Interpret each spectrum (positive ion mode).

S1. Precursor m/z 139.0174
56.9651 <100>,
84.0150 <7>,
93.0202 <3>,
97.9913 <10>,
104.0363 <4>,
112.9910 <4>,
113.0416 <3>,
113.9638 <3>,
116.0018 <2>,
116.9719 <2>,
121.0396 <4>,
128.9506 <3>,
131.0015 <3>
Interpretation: Probably not a sample metabolite as such: calcium adduct ion, CaC4H7N2O+. (p = 0.92). Retention time: 4.4 min.

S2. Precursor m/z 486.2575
128.0181 <4> "CH6NO6+",
148.0039 <8>,
150.0914 <2>,
152.0706 <13> "C8H10NO2+",
166.0862 <11> "C9H12NO2+",
168.1018 <32> "C9H14NO2+",
180.1018 <100> "C10H14NO2+",
194.0810 <77> "C10H12NO3+",
275.1746 <5> "C16H23N2O2+",
293.1855 <17> "C16H25N2O3+ (loss of C10H11NO3)",
340.2720 <3>,
467.2860 <3>
Interpretation: Likely formula C26H35N3O6 ([M+H]+, ion C26H36N3O6+). (p = 0.80). Retention time: 4.7 min.
Structure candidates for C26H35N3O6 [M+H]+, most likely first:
- CCC1C(=O)NC(Cc2[nH]c(Cc3[nH]c(C=O)c(C)c3CCC(=O)O)c(CCC(=O)O)c2C)C1C (in silico), p=0.12
- none of these, p=0.88

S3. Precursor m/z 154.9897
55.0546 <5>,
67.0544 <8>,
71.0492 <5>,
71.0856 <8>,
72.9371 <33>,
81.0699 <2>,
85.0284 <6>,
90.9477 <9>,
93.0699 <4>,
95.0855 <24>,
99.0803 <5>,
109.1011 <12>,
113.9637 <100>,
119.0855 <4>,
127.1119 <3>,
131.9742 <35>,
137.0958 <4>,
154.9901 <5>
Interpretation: Probably not a sample metabolite as such: iron adduct ion, FeC4H7N2O+. (p = 0.95). Retention time: 4.5 min.

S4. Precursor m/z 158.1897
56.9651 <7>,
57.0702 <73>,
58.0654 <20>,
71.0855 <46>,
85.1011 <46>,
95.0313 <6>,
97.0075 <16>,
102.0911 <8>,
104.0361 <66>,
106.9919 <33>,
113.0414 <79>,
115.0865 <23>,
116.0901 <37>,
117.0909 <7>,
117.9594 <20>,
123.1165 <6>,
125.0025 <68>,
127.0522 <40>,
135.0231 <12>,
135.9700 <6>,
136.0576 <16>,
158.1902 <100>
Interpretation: Composition C10H24N+; not identified further. Retention time: 4.7 min.

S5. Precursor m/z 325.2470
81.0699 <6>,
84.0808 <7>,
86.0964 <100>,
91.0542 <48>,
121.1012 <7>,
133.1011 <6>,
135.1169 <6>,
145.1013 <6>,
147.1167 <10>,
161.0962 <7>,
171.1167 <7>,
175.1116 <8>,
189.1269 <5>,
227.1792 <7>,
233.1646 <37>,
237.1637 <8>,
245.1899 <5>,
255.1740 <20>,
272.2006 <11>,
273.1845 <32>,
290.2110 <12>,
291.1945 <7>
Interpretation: Losses from the precursor: H2O + NH3 to 290.2110. Fragments with one fitting formula: 147.1167 C11H15+, 135.1169 C10H15+, 133.1011 C10H13+, 121.1012 C9H13+, 91.0542 C7H7+, 86.0964 C5H12N+, 84.0808 C5H10N+, 81.0699 C6H9+. Commonly read as 91.0542 (benzyl or tropylium), 86.0964 (leucine or isoleucine immonium), though other structures fit. Tentative formulas, best first: C18H33N2O3+ 0.20. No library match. Retention time: 4.6 min.

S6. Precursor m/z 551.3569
126.0911 <2>,
300.1825 <4>,
301.1903 <35> "C18H25N2O2+",
426.2744 <100> "C25H36N3O3+ (loss of C7H11NO)",
551.3583 <19> "C32H47N4O4+ precursor"
Interpretation: Tentatively COC1CN(C)C(=O)c2cc(NC(=O)NC3CCCCC3)ccc2OCC(C)N(CCc2ccccc2)CC1C (C32H46N4O4, [M+H]+). This scan alone may not settle the call. (p = 0.54). Retention time: 4.6 min.
Structure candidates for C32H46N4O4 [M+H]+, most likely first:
- COC1CN(C)C(=O)c2cc(NC(=O)NC3CCCCC3)ccc2OCC(C)N(CCc2ccccc2)CC1C, p=0.54
- none of these, p=0.46

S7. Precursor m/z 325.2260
84.0807 <8> "C5H10N+",
86.0963 <100> "C5H12N+",
91.0542 <49> "C7H7+ benzyl/tropylium",
121.1010 <7> "C9H13+",
133.1011 <8> "C10H13+ (loss of C11H16N2O)",
135.1166 <7> "C10H15+ (loss of C11H14N2O)",
145.1010 <7> "C11H13+ (loss of C10H16N2O)",
147.1167 <11> "C11H15+ (loss of C10H14N2O)",
161.0961 <10> "C11H13O+ (loss of C10H16N2)",
171.1168 <6> "C13H15+ (loss of C8H14N2O)",
175.1118 <12> "C12H15O+ (loss of C9H14N2)",
189.1271 <8> "C13H17O+ (loss of C8H12N2)",
213.1634 <6> "C16H21+ (loss of C5H8N2O)",
227.1791 <8> "C17H23+ (loss of C4H6N2O)",
233.1645 <42> "C14H21N2O+ (loss of C7H8)",
237.1634 <11> "C18H21+ (loss of C3H8N2O)",
255.1738 <24> "C18H23O+ (loss of C3H6N2)",
272.2006 <12> "C18H26NO+ (loss of C3H3N)",
273.1844 <41>,
290.2112 <15>,
291.1947 <8>,
325.2279 <10> "C21H29N2O+ precursor"
Interpretation: [M]+ of C21H29N2O, probably Denatonium, CC[N+](CC)(CC(=O)Nc1c(C)cccc1C)Cc1ccccc1. (p = 0.83). Retention time: 4.6 min.
Structure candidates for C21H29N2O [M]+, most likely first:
- Denatonium, CC[N+](CC)(CC(=O)Nc1c(C)cccc1C)Cc1ccccc1, p=0.83
- none of these, p=0.17

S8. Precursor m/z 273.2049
67.0543 <11> "C5H7+",
69.0700 <13> "C5H9+",
93.0699 <11> "C7H9+ (loss of C8H20O4)",
95.0854 <22> "C7H11+ (loss of C8H18O4)",
107.0854 <15> "C8H11+ (loss of C7H18O4)",
109.1012 <100> "C8H13+ (loss of C7H16O4)",
113.0596 <11> "C6H9O2+ (loss of C9H20O2)",
117.0699 <11> "C9H9+ (loss of C6H20O4)",
121.1010 <13> "C9H13+ (loss of C6H16O4)",
129.0698 <29> "C10H9+ (loss of C5H20O4)",
135.1166 <12> "C10H15+ (loss of C5H14O4)",
143.0854 <32> "C11H11+ (loss of C4H18O4)",
157.1010 <30> "C12H13+ (loss of C3H16O4)",
171.1166 <17> "C13H15+ (loss of C2H14O4)",
185.0959 <12>,
191.1791 <10> "C14H23+ (loss of CH6O4)",
203.1064 <12>,
213.1635 <52>,
217.1226 <10>,
219.1743 <12> "C15H23O+ (loss of 3 H2O)",
227.1791 <22>,
255.1737 <13>
Interpretation: Ion formula probably C15H29O4+. (p = 0.70). Retention time: 4.4 min.

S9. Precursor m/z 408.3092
81.0698 <6> "C6H9+",
95.0855 <8> "C7H11+",
107.0854 <20> "C8H11+",
121.1011 <8> "C9H13+",
135.1170 <7> "C10H15+",
145.1012 <10> "C11H13+",
147.1167 <7> "C11H15+",
149.1325 <9> "C11H17+",
159.1170 <11> "C12H15+",
161.1325 <14> "C12H17+",
199.1479 <7> "C15H19+",
213.1635 <7> "C16H21+ (loss of C8H21NO4)",
227.1430 <6>,
245.1541 <8>,
247.1692 <7> "C16H23O2+ (loss of C8H19NO2)",
309.2564 <10> "C23H33+ (loss of CH9NO4)",
319.2414 <9> "C24H31+ (loss of H11NO4)",
337.2520 <17> "C24H33O+ (loss of H9NO3)",
355.2627 <100> "C24H35O2+ (loss of 2 H2O + NH3)",
373.2731 <11> "C24H37O3+ (loss of H2O + NH3)",
390.3005 <15> "C24H40NO3+ (loss of H2O)",
408.3125 <9> "C24H42NO4+ precursor"
Interpretation: [M+NH4]+ of C24H38O4; a weak lead is 7alpha-hydroxy-3-oxo-5beta-cholan-24-oate, CC(CCC(=O)O)C1CCC2C3C(O)CC4CC(=O)CCC4(C)C3CCC12C or something close to it. Class: Steroids and steroid derivatives. (p = 0.66). Retention time: 4.4 min.
Structure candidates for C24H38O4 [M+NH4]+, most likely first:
- Apocholic acid, CC(CCC(=O)O)C1CCC2=C3CCC4CC(O)CCC4(C)C3CC(O)C21C, p=0.30
- 7alpha-hydroxy-3-oxo-5beta-cholan-24-oate, CC(CCC(=O)O)C1CCC2C3C(O)CC4CC(=O)CCC4(C)C3CCC12C, p=0.12
- none of these, p=0.58

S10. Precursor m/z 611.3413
124.0756 <7> "C7H10NO+",
126.0912 <4>,
164.0705 <4>,
166.0862 <4> "C9H12NO2+",
168.1018 <4>,
180.1017 <100> "C10H14NO2+",
181.1052 <37>,
182.0812 <5> "C9H12NO3+",
182.1067 <4>,
259.1438 <4>,
287.1386 <12> "C16H19N2O3+",
288.1436 <3>,
301.1539 <5> "C17H21N2O3+",
303.1698 <30> "C17H23N2O3+",
304.1732 <16>,
319.1649 <12> "C17H23N2O4+",
343.1642 <8> "C19H23N2O4+",
344.1727 <11> "C19H24N2O4+•",
361.1753 <18> "C19H25N2O5+",
468.2481 <19> "C26H34N3O5+ (loss of C7H13NO2)",
486.2583 <8> "C26H36N3O6+ (loss of C7H11NO)",
593.3298 <3>
Interpretation: Likely formula C33H46N4O7 ([M+H]+, ion C33H47N4O7+). Class: Tetrapyrroles and derivatives. (p = 0.80). Retention time: 4.5 min.

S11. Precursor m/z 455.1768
109.1009 <3> "C8H13+",
121.1011 <1> "C9H13+",
189.0762 <1> "C8H13O5+",
202.0840 <5> "C10H13NNaO2+",
230.0779 <1> "C11H13NNaO3+",
272.0889 <4> "C13H15NNaO4+ (loss of C9H13NO3)",
302.1013 <1> "C16H16NO5+ (loss of C6H12NNaO2)",
309.1573 <1> "C17H22N2NaO2+ (loss of C5H6O5)",
311.1360 <18> "C16H20N2NaO3+ (loss of C6H8O4)",
313.1505 <5>,
317.0864 <9> "C14H16NNaO6+•",
327.1311 <1> "C16H20N2NaO4+ (loss of C6H8O3)",
327.1676 <26> "C17H24N2NaO3+ (loss of C5H4O4)",
330.0951 <5> "C15H17NNaO6+ (loss of C7H11NO)",
331.1012 <3>,
354.1551 <2> "C17H24NO7+ (loss of C5H4NNa)",
355.1628 <11> "C18H24N2NaO4+ (loss of C4H4O3)",
393.1792 <3> "C21H26N2NaO4+ (loss of CH2O3)",
411.1872 <6>,
427.1856 <2>,
437.1675 <3> "C22H26N2NaO6+ (loss of H2O)",
455.1779 <100> "C22H28N2NaO7+ precursor"
Interpretation: Likely formula C22H28N2O7 ([M+Na]+, ion C22H28N2NaO7+). (p = 0.76). Retention time: 4.5 min.

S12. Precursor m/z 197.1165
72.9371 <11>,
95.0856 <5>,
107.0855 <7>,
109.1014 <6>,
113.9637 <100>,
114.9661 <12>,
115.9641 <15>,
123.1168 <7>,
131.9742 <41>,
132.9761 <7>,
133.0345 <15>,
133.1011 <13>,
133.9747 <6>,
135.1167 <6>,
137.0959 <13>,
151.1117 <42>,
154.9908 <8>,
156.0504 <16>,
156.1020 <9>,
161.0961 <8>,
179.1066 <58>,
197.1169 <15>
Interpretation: Composition C11H17O3+; not identified further. Some main peaks are unassigned, so the spectrum may be mixed. Retention time: 4.5 min.

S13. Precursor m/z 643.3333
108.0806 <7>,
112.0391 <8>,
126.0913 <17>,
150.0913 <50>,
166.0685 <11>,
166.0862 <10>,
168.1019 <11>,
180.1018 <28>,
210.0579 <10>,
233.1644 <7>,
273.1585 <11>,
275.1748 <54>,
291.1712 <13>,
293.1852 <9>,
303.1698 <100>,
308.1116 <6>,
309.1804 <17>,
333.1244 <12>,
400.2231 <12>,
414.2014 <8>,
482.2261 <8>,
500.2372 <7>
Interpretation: Fragments with one fitting formula: 168.1019 C9H14NO2+, 150.0913 C9H12NO+, 126.0913 C7H12NO+, 112.0391 C5H6NO2+, 108.0806 C7H10N+. Formula: undetermined. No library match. Retention time: 4.7 min.

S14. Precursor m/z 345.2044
81.0698 <5> "C6H9+",
93.0699 <4> "C7H9+",
95.0855 <4> "C7H11+",
105.0699 <4> "C8H9+",
107.0857 <5> "C8H11+",
119.0854 <4> "C9H11+",
135.0805 <6> "C9H11O+",
145.1005 <4> "C11H13+",
147.1167 <4> "C11H15+ (loss of C10H14O4)",
153.0910 <6> "C9H13O2+ (loss of C12H16O2)",
157.1012 <4> "C12H13+ (loss of C9H16O4)",
161.0958 <4> "C11H13O+ (loss of C10H16O3)",
163.1117 <7> "C11H15O+ (loss of C10H14O3)",
180.1017 <11>,
239.1434 <4> "C17H19O+ (loss of C4H10O3)",
249.1635 <4> "C19H21+ (loss of C2H8O4)",
257.1533 <7> "C17H21O2+ (loss of C4H8O2)",
267.1735 <6> "C19H23O+ (loss of C2H6O3)",
281.1893 <7> "C20H25O+ (loss of CH2O2 + H2O)",
309.1847 <8> "C21H25O2+ (loss of 2 H2O)",
327.1966 <12>,
345.2056 <100> "C21H29O4+ precursor"
Interpretation: Likely formula C21H28O4 ([M+H]+, ion C21H29O4+). (p = 0.85). Retention time: 4.6 min.
Structure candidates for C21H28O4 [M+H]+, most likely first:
- 21-hydroxypregn-4-ene-3,11,20-trione, CC12CCC(=O)C=C1CCC1C2C(=O)CC2(C)C(C(=O)CO)CCC12, p=0.30
- CC12CCC3C(CC4=C5CC(=O)CCC53CO4)C1CCC2C(=O)CO, p=0.11
- CC(=O)C1CCC2C3C(=O)CC4CC(=O)CCC4(C)C3C(=O)CC12C, p=0.07
- CC12CC(=O)CC=C1CCC1C2C(=O)CC2(C)C(C(=O)CO)CCC12, p=0.05
- CC(=O)C1=CCC2C3CCC4CC(=O)CCC4(CO)C3C(=O)CC12C, p=0.04
- none of these, p=0.43

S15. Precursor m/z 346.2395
81.0699 <15> "C6H9+",
83.0855 <10> "C6H11+",
95.0854 <21> "C7H11+",
109.1012 <14> "C8H13+",
113.0963 <13> "C7H13O+",
121.1011 <18> "C9H13+",
149.1328 <11> "C11H17+ (loss of C7H19NO3S)",
180.1018 <15> "C10H14NO2+ (loss of C8H22OS)",
181.1044 <82> "C11H17S+ (loss of C7H19NO3)",
195.1193 <16>,
205.1941 <21> "C15H25+ (loss of C3H11NO3S)",
213.1304 <31> "C12H21OS+ (loss of C6H15NO2)",
223.2052 <19> "C15H27O+ (loss of C3H9NO2S)",
233.1896 <12> "C16H25O+ (loss of C2H11NO2S)",
237.1671 <12> "C15H25S+ (loss of C3H11NO3)",
251.2005 <14> "C16H27O2+ (loss of C2H9NOS)",
265.1620 <38> "C16H25OS+ (loss of C2H11NO2)",
269.1895 <16>,
283.1718 <34> "C16H27O2S+ (loss of C2H9NO)",
287.2004 <15>,
305.1358 <100>,
305.2108 <38>
Interpretation: Ion formula probably C18H36NO3S+. Another ion of the same compound would help confirm this. (p = 0.90). Retention time: 4.6 min.

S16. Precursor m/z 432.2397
81.0697 <7> "C6H9+",
95.0855 <9> "C7H11+",
100.0214 <12> "C4H6NS+",
109.1013 <12> "C8H13+",
125.0960 <8> "C8H13O+",
146.0270 <100> "C5H8NO2S+",
155.1067 <5> "C9H15O2+",
173.1177 <12> "C9H17O3+",
189.1121 <6> "C9H17O4+",
201.0934 <9> "C10H17O2S+",
223.1318 <10> "C13H19O3+",
228.1050 <75> "C11H18NO2S+",
244.1361 <18> "C12H22NO2S+ (loss of C9H16O4)",
275.2003 <7> "C18H27O2+ (loss of C3H11NO4S)",
276.1270 <8> "C12H22NO4S+ (loss of C9H16O2)",
293.2106 <62> "C18H29O3+ (loss of C3H9NO3S)",
300.1276 <7>,
314.1413 <11> "C15H24NO4S+ (loss of C6H14O2)",
355.2635 <7>,
368.2246 <7> "C20H34NO3S+ (loss of CH2O2 + H2O)",
396.2198 <8> "C21H34NO4S+ (loss of 2 H2O)",
414.2295 <16> "C21H36NO5S+ (loss of H2O)"
Interpretation: Likely formula C21H37NO6S ([M+H]+, ion C21H38NO6S+). (p = 0.88). Retention time: 4.6 min.
Structure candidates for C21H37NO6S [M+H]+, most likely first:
- CCCCCC(O)C(C=CC(=O)CCCCCCCC(=O)O)SCC(N)C(=O)O (in silico), p=0.13
- CCCCCC1OC1C(CC(=O)CCCCCCCC(=O)O)SCC(N)C(=O)O (in silico), p=0.07
- none of these, p=0.80

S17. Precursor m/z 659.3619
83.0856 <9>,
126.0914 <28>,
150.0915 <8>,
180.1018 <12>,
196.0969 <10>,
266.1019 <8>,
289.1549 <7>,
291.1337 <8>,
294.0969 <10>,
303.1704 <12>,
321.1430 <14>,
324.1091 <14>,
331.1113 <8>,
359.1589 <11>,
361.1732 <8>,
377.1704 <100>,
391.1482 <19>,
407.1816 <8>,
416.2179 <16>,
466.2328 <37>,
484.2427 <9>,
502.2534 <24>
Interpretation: Fragments with one fitting formula: 150.0915 C9H12NO+, 126.0914 C7H12NO+, 83.0856 C6H11+. Formula: undetermined. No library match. Retention time: 4.5 min.

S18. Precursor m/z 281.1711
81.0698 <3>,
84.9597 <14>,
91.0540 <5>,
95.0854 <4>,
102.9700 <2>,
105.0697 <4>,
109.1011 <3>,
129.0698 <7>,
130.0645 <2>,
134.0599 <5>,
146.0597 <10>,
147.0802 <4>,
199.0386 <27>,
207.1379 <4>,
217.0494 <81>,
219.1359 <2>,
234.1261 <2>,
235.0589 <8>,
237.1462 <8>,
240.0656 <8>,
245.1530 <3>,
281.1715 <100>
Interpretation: Ion formula probably C14H26NaO4+. The call may need more than this one scan. Some main peaks are unassigned, so the spectrum may be mixed. Retention time: 4.8 min.

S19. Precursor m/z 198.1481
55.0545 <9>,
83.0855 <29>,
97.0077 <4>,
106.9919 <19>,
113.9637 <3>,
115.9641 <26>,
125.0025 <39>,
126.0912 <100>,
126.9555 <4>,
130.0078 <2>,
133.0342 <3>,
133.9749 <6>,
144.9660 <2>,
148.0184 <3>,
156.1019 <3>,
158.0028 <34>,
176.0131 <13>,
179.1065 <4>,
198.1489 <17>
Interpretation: Ion formula probably C11H20NO2+. Another ion of the same compound would help confirm this. Retention time: 4.4 min.

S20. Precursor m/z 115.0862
56.0498 <3> "C3H6N+ (loss of C2H5NO)",
58.0654 <22> "C3H8N+ (loss of C2H3NO)",
87.0916 <14> "C4H11N2+ (loss of CO)",
115.0865 <100> "C5H11N2O+ precursor"
Interpretation: Tentatively 1,3-Dimethyl-2-imidazolidinone, CN1CCN(C)C1=O (C5H10N2O, [M+H]+). (p = 0.68). Retention time: 4.5 min.
Structure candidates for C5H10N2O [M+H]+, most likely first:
- 1,3-Dimethyl-2-imidazolidinone, CN1CCN(C)C1=O, p=0.68
- 1-methylpiperazin-2-one, CN1CCNCC1=O, p=0.07
- none of these, p=0.25

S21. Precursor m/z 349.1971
81.0698 <5> "C6H9+",
83.0855 <4> "C6H11+",
95.0853 <4> "C7H11+",
97.0647 <2> "C6H9O+",
107.0853 <4> "C8H11+",
119.0854 <2>,
121.1012 <2> "C9H13+",
126.0916 <2>,
137.0463 <2>,
149.1326 <5> "C11H17+",
267.2104 <2>,
285.2213 <5>,
287.1614 <5> "C16H24NaO3+ (loss of C2H6O2)",
287.1979 <8> "C17H28NaO2+ (loss of CH2O3)",
295.2055 <5>,
303.1332 <4>,
313.1807 <2>,
313.2171 <7>,
331.1294 <4>,
331.1884 <50> "C18H28NaO4+ (loss of H2O)",
331.2268 <10>,
349.1984 <100> "C18H30NaO5+ precursor"
Interpretation: Ion formula probably C18H30NaO5+. (p = 0.55). Retention time: 4.5 min.

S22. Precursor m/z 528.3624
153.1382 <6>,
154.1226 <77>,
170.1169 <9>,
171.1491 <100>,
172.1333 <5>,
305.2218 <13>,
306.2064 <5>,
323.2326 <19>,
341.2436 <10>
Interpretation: Fragments with one fitting formula: 171.1491 C9H19N2O+, 154.1226 C9H16NO+, 153.1382 C9H17N2+. Tentative formulas, best first: C27H50N3O7+ 0.35. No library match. Retention time: 4.4 min.

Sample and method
Organism: Felis chaus
Instrument: Q Exactive
Preparation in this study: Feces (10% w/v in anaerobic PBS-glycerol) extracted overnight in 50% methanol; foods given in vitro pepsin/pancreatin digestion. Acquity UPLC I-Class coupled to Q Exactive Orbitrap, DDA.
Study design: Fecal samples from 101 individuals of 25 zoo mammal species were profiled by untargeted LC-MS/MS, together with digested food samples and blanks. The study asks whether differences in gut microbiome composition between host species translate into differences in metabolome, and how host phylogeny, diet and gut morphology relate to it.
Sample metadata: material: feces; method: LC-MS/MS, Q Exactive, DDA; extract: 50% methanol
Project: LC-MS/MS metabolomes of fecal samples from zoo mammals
